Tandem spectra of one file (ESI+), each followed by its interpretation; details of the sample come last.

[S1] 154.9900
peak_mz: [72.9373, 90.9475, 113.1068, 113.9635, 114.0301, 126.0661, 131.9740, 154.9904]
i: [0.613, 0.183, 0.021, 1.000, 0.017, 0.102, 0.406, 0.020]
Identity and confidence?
Likely inorganic or metal-containing ion. RT = 555 s

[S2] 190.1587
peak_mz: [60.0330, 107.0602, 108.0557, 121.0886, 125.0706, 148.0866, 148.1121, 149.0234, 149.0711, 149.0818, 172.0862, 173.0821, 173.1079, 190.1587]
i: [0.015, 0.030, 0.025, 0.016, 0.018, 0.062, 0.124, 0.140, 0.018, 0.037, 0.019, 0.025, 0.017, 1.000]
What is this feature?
Composition C13H20N+; not identified further. This scan alone may not settle the call. RT = 556 s

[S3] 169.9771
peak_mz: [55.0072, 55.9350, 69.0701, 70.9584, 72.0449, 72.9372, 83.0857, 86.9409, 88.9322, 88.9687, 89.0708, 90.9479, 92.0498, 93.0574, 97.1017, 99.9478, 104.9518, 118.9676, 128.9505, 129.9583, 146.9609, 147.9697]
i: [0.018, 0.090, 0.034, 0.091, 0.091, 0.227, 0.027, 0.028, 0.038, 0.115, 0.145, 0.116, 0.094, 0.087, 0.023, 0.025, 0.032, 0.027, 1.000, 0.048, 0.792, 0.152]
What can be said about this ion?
Likely inorganic or metal-containing ion. RT = 558 s

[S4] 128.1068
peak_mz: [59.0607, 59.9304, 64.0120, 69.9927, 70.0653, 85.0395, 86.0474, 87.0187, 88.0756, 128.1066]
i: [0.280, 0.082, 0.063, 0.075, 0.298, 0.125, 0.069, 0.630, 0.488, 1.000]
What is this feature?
Tentative composition C7H14NO+. RT = 560 s

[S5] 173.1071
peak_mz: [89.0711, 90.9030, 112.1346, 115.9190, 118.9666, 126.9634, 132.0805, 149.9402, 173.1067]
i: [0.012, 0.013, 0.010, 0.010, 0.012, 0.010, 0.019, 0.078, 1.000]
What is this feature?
Composition C11H13N2+; not identified further. This scan alone may not settle the call. RT = 561 s

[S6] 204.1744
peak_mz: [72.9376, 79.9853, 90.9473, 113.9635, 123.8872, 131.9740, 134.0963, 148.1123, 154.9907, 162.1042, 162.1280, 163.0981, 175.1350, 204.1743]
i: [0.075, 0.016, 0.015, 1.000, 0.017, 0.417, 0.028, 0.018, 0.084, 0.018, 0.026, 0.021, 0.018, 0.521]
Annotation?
Tentative composition C14H22N+. This scan alone may not settle the call. Much of the strong signal is not assigned to this ion. RT = 561 s

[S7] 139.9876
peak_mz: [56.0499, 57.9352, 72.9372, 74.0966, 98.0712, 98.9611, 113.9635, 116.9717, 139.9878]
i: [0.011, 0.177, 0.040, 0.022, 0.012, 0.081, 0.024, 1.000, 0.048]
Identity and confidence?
Probably not a sample metabolite as such: nickel adduct ion, NiC4H6N2+. RT = 562 s

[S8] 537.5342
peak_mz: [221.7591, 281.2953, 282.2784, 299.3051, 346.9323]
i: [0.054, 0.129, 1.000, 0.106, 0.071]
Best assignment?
Likely N-[2-(hexadecanoylamino)ethyl]hexadecanamide, CCCCCCCCCCCCCCCC(=O)NCCNC(=O)CCCCCCCCCCCCCCC or a close isomer (C34H68N2O2, [M+H]+). Likely class: Fatty Acyls. RT = 563 s.
Ranked candidates for C34H68N2O2 [M+H]+: N-[2-(hexadecanoylamino)ethyl]hexadecanamide, CCCCCCCCCCCCCCCC(=O)NCCNC(=O)CCCCCCCCCCCCCCC: 0.74; not listed: 0.26
Annotated peaks: m/z 299.3051 C18H39N2O+; m/z 282.2784 C18H36NO+; m/z 281.2953 C18H37N2+

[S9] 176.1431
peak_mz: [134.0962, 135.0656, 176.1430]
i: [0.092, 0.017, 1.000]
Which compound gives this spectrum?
Composition C12H18N+; not identified further. This scan alone may not settle the call. RT = 564 s.
Annotated peaks: m/z 176.1430 C12H18N+ (precursor); m/z 134.0962 C9H12N+ (C3H6 lost)

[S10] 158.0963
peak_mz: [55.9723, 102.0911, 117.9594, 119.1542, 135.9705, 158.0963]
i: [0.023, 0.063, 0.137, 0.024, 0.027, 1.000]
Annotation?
Likely inorganic or metal-containing ion. This scan alone may not settle the call. RT = 565 s

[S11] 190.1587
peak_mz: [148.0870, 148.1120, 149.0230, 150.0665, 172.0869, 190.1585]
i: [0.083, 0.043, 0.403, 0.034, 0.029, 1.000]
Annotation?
Composition C13H20N+; not identified further. This scan alone may not settle the call. RT = 567 s

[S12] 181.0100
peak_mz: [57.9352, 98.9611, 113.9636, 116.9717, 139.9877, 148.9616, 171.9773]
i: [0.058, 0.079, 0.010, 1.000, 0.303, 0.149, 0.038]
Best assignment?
Likely inorganic or metal-containing ion. RT = 567 s

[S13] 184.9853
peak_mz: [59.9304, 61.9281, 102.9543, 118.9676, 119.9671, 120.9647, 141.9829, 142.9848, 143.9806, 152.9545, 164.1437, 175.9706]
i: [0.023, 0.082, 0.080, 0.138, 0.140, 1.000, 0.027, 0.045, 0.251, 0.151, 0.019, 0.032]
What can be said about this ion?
Likely inorganic or metal-containing ion. RT = 568 s

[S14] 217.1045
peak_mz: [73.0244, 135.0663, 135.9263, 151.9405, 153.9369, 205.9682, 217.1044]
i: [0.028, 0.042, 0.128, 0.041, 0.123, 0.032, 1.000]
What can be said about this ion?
Likely inorganic or metal-containing ion. RT = 569 s

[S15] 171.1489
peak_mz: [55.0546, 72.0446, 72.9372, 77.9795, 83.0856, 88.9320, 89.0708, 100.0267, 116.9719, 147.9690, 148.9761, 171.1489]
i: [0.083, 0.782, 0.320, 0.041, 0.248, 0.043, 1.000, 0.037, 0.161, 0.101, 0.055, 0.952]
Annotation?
Tentatively 3-Cyclohexyl-1,1-dimethylurea, CN(C)C(=O)NC1CCCCC1 (C9H18N2O, [M+H]+). RT = 569 s.
Ranked candidates for C9H18N2O [M+H]+: 3-Cyclohexyl-1,1-dimethylurea, CN(C)C(=O)NC1CCCCC1: 0.59; not listed: 0.41
Annotated peaks: m/z 171.1489 C9H19N2O+ (precursor); m/z 89.0708 C3H9N2O+ (C6H10 lost); m/z 83.0856 C6H11+ (C3H8N2O lost); m/z 72.0446 C3H6NO+ (C6H13N lost); m/z 55.0546 C4H7+

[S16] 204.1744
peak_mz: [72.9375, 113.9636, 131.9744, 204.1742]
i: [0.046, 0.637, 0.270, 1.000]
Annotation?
Tentative composition C14H22N+. This scan alone may not settle the call. RT = 572 s

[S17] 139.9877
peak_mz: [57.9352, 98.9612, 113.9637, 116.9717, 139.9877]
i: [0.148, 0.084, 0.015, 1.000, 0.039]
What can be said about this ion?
Likely inorganic or metal-containing ion. RT = 572 s

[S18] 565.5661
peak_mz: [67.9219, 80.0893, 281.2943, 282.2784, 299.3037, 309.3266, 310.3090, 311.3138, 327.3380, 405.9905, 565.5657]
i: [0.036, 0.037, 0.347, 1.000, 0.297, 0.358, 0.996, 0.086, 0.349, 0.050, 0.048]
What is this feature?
Likely N-[2-(hexadecanoylamino)ethyl]octadecanamide, CCCCCCCCCCCCCCCCCC(=O)NCCNC(=O)CCCCCCCCCCCCCCC or a close isomer (C36H72N2O2, [M+H]+). Likely class: Fatty Acyls. RT = 573 s.
Ranked candidates for C36H72N2O2 [M+H]+: N-[2-(hexadecanoylamino)ethyl]octadecanamide, CCCCCCCCCCCCCCCCCC(=O)NCCNC(=O)CCCCCCCCCCCCCCC: 0.73; not listed: 0.27
Annotated peaks: m/z 565.5657 C36H73N2O2+ (precursor); m/z 327.3380 C20H43N2O+; m/z 310.3090 C20H40NO+; m/z 309.3266 C20H41N2+; m/z 282.2784 C18H36NO+; m/z 281.2943 C18H37N2+

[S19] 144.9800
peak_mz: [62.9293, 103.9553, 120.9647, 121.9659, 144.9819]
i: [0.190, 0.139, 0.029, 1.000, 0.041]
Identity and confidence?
Likely inorganic or metal-containing ion. This scan alone may not settle the call. RT = 576 s

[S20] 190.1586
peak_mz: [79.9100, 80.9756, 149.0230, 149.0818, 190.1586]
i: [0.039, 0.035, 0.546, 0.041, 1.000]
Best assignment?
Composition C13H20N+; not identified further. This scan alone may not settle the call. RT = 577 s

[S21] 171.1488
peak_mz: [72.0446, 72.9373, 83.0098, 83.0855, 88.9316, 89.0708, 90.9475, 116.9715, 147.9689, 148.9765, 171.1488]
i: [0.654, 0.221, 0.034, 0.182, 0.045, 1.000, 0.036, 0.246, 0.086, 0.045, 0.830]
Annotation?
Tentatively 3-Cyclohexyl-1,1-dimethylurea, CN(C)C(=O)NC1CCCCC1 (C9H18N2O, [M+H]+). RT = 580 s.
Ranked candidates for C9H18N2O [M+H]+: 3-Cyclohexyl-1,1-dimethylurea, CN(C)C(=O)NC1CCCCC1: 0.59; not listed: 0.41
Annotated peaks: m/z 171.1488 C9H19N2O+ (precursor); m/z 89.0708 C3H9N2O+ (C6H10 lost); m/z 83.0855 C6H11+ (C3H8N2O lost); m/z 72.0446 C3H6NO+ (C6H13N lost)

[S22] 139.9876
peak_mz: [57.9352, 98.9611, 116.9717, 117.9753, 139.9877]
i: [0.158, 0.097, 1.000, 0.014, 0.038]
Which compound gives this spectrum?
Likely inorganic or metal-containing ion. RT = 583 s

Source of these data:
MS platform: Q Exactive
Sample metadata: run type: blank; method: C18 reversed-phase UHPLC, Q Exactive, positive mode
Dataset: SEED - Rat Cecum
Repository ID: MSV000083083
